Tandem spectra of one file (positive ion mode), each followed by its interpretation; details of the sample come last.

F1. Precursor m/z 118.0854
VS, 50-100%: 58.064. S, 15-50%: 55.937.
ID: The ion is C5H12NO2+. A better scan would help confirm this. Retention 6 s.
Peak assignments: m/z 58.064 C3H8N+ (loss of C2H4O2)

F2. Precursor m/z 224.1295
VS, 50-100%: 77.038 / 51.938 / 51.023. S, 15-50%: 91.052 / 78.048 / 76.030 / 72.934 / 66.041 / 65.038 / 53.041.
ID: The ion is C12H18NO3+. A better scan would help confirm this. Retention 7 s.
Peak assignments: m/z 77.038 C6H5+ | m/z 65.038 C5H5+ | m/z 51.023 C4H3+

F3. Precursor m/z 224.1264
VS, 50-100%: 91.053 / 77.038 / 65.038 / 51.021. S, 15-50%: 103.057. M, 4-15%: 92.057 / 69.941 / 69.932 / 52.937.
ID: The ion is C12H18NO3+. A better scan would help confirm this. Retention 11 s.
Peak assignments: m/z 91.053 C7H7+ | m/z 77.038 C6H5+ | m/z 65.038 C5H5+ | m/z 51.021 C4H3+

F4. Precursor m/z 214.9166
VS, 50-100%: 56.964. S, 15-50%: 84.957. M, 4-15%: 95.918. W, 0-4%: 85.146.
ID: Reads as inorganic or metal-containing ion. Retention 18 s.

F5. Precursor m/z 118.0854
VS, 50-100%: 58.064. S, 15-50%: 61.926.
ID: The ion is C5H12NO2+. A better scan would help confirm this. Retention 24 s.
Peak assignments: m/z 58.064 C3H8N+ (loss of C2H4O2)

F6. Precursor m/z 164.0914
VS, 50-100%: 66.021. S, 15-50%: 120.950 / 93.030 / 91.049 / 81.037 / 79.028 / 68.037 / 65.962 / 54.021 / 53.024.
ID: The ion is C7H10N5+. A better scan would help confirm this. Much of the strong signal is not assigned to this ion. Retention 32 s.

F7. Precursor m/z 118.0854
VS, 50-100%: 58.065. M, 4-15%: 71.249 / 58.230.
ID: The ion is C5H12NO2+. A better scan would help confirm this. Retention 33 s.
Peak assignments: m/z 58.065 C3H8N+ (loss of C2H4O2)

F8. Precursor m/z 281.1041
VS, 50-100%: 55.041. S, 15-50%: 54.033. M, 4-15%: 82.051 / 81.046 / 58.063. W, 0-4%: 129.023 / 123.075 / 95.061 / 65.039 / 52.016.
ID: Tentatively Quinoline, c1ccc2ncccc2c1 (C9H7N, [2M+Na]+). Another ion of the same compound would help confirm this. Retention 35 s.
Peak assignments: m/z 81.046 C4H5N2+ | m/z 54.033 C3H4N+

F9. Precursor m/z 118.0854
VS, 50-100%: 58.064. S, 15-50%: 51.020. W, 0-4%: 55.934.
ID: The ion is C5H12NO2+. Retention 48 s.
Peak assignments: m/z 58.064 C3H8N+ (loss of C2H4O2)

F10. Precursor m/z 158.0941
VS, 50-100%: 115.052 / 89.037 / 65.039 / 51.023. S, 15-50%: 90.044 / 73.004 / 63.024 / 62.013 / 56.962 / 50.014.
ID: By mass alone: 65.039 C5H5+, 51.023 C4H3+. No confident formula. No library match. Retention 54 s.

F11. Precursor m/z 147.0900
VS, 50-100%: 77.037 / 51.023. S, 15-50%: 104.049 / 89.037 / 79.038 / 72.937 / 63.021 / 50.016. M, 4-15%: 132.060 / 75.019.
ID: Tentatively Dimethylbenzimidazole, Cc1cc2nc[nH]c2cc1C (C9H10N2, [M+H]+). Retention 56 s.
Possible structures for C9H10N2 [M+H]+ (probability): 69% Dimethylbenzimidazole, Cc1cc2nc[nH]c2cc1C | 31% none of these
Peak assignments: m/z 104.049 C7H6N+ (loss of C2H5N) | m/z 89.037 C7H5+ (loss of C2H6N2) | m/z 77.037 C6H5+ (loss of C3H6N2) | m/z 63.021 C5H3+ (loss of C4H8N2) | m/z 51.023 C4H3+ (loss of C5H8N2)

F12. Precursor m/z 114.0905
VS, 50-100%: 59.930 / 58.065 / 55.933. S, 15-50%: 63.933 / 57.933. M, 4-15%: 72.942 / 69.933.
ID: Ion formula probably C6H12NO+. Much of the strong signal is not assigned to this ion. Retention 60 s.

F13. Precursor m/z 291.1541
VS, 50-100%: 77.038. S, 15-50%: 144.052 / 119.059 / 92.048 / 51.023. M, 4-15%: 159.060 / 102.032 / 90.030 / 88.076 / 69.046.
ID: Precursor loses C8H13NO5 to 88.076. By mass alone: 88.076 C4H10NO+, 69.046 C3H5N2+. Tentative formulas, best first: C12H23N2O6+, score 0.26. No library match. Retention 60 s.

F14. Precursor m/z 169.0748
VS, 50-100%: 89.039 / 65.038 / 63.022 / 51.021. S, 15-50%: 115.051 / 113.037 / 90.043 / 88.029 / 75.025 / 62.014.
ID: Tentatively Norharman, c1ccc2c(c1)[nH]c1cnccc12 (C11H8N2, [M+H]+). Retention 62 s.
Possible structures for C11H8N2 [M+H]+ (probability): 53% Norharman, c1ccc2c(c1)[nH]c1cnccc12 | 4% C1=Cc2c[nH]c3cccc(c23)C=N1 | 43% none of these
Peak assignments: m/z 113.037 C9H5+ (loss of C2H4N2) | m/z 89.039 C7H5+ (loss of C4H4N2) | m/z 65.038 C5H5+ | m/z 63.022 C5H3+ | m/z 51.021 C4H3+

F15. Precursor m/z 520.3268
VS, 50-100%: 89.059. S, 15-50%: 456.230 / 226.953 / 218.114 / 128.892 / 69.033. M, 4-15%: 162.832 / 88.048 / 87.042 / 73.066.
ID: [M+NH4]+ of C22H46O12, probably undecaethylene glycol, OCCOCCOCCOCCOCCOCCOCCOCCOCCOCCOCCO. A better scan would help confirm this. Retention 65 s.
Possible structures for C22H46O12 [M+NH4]+ (probability): 71% undecaethylene glycol, OCCOCCOCCOCCOCCOCCOCCOCCOCCOCCOCCO | 29% none of these
Peak assignments: m/z 89.059 C4H9O2+ from *CCOCCO | m/z 87.042 C4H7O2+ | m/z 73.066 C4H9O+ | m/z 69.033 C4H5O+

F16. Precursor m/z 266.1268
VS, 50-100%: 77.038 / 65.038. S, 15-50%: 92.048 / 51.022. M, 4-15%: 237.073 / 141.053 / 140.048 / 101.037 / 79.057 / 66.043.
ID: Ion C16H16N3O+, likely [M+H]+ of C16H15N3O; structure open. Retention 71 s.
Peak assignments: m/z 140.048 C10H6N+ | m/z 101.037 C8H5+ | m/z 92.048 C6H6N+ | m/z 77.038 C6H5+ | m/z 65.038 C5H5+ | m/z 51.022 C4H3+

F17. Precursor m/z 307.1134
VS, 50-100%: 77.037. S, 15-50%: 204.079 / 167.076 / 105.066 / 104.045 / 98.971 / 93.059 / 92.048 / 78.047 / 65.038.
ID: No confident formula. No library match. Retention 73 s.

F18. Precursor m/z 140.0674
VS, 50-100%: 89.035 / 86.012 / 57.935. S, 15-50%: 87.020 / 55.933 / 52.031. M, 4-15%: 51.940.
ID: Ion C5H11NNaO2+, likely [M+Na]+ of C5H11NO2; structure open. Another ion of the same compound would help confirm this. Retention 74 s.

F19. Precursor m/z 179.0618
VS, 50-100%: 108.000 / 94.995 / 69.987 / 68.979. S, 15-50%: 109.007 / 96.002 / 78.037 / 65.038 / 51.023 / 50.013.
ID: Tentatively N,N-dimethyl-1,3-benzothiazol-2-amine, CN(C)c1nc2ccccc2s1 (C9H10N2S, [M+H]+). Retention 75 s.
Possible structures for C9H10N2S [M+H]+ (probability): 60% N,N-dimethyl-1,3-benzothiazol-2-amine, CN(C)c1nc2ccccc2s1 | 40% none of these
Peak assignments: m/z 94.995 C5H3S+ (loss of C4H8N2) | m/z 68.979 C3HS+ | m/z 65.038 C5H5+ | m/z 51.023 C4H3+

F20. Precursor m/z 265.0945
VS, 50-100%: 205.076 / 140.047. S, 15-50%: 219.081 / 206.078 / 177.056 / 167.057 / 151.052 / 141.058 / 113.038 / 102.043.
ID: The ion is C16H13N2O2+. A better scan would help confirm this. Retention 76 s.

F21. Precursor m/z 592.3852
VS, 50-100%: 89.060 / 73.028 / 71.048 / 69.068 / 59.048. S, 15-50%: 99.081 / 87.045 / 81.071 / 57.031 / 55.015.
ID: Ion formula probably C26H58NO13+. Retention 77 s.
Possible structures for C26H54O13 [M+NH4]+ (probability): 11% CCC(CO)(COCCOCCOCCOCCOCCO)COCCOCCOCCOCCOCCO (in silico) | 89% none of these
Peak assignments: m/z 99.081 C6H11O+ | m/z 89.060 C4H9O2+ | m/z 87.045 C4H7O2+ | m/z 81.071 C6H9+ | m/z 73.028 C3H5O2+ | m/z 71.048 C4H7O+ | m/z 59.048 C3H7O+

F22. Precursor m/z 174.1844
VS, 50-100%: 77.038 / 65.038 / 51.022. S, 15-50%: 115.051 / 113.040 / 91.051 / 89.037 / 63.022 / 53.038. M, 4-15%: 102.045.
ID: Ion formula probably C10H24NO+. A better scan would help confirm this. Retention 81 s.

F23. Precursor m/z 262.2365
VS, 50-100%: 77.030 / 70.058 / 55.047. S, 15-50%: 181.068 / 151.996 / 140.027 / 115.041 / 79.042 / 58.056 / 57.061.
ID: Ion formula probably C14H32NO3+. A better scan would help confirm this. Much of the strong signal is not assigned to this ion. Retention 82 s.

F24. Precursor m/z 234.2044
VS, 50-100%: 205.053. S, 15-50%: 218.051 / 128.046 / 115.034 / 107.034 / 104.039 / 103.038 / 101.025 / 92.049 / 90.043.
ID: Ion formula probably C12H28NO3+. A better scan would help confirm this. Much of the strong signal is not assigned to this ion. Retention 85 s.

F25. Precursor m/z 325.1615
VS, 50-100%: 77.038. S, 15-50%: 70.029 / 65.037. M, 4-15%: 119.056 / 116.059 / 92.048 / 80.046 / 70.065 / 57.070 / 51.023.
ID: By mass alone: 70.065 C4H8N+, 70.029 C3H4NO+, 57.070 C4H9+, 51.023 C4H3+. No confident formula. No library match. Retention 89 s.

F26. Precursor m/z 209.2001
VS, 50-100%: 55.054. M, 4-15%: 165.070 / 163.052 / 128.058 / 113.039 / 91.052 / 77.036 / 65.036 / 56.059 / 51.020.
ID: The ion is C13H25N2+. A better scan would help confirm this. Retention 90 s.
Possible structures for C13H24N2 [M+H]+ (probability): 13% N,N'-dicyclohexylmethanimidamide, C(=NC1CCCCC1)NC1CCCCC1 | 87% none of these
Peak assignments: m/z 55.054 C4H7+

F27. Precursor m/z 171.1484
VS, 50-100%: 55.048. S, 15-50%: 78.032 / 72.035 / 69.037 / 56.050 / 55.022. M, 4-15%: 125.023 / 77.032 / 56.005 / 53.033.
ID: The ion is C9H19N2O+. A better scan would help confirm this. Much of the strong signal is not assigned to this ion. Retention 90 s.

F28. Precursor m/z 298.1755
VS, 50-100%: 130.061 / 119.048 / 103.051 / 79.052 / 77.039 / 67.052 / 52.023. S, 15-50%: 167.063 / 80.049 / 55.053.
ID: By mass alone: 55.053 C4H7+. No confident formula. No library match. Retention 96 s.

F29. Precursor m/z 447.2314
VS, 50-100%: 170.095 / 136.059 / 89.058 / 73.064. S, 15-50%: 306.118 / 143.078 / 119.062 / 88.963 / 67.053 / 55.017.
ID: By mass alone: 89.058 C4H9O2+, 55.017 C3H3O+. No confident formula. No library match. Retention 98 s.

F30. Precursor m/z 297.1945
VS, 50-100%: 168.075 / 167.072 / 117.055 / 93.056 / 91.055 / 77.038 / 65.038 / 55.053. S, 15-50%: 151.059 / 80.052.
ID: Ion formula probably C19H25N2O+. Much of the strong signal is not assigned to this ion. Retention 99 s.

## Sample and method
Sample origin: Antarctic bacteria
Mass spectrometer: Agilent QTOF
Study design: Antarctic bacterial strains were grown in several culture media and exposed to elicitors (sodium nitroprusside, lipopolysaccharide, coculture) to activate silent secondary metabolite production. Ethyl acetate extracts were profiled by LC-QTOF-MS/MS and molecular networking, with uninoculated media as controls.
Sample: medium: ES
Data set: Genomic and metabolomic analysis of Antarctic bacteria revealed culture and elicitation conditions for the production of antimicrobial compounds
Tags: Metabolome, Antarctic, Bacteria
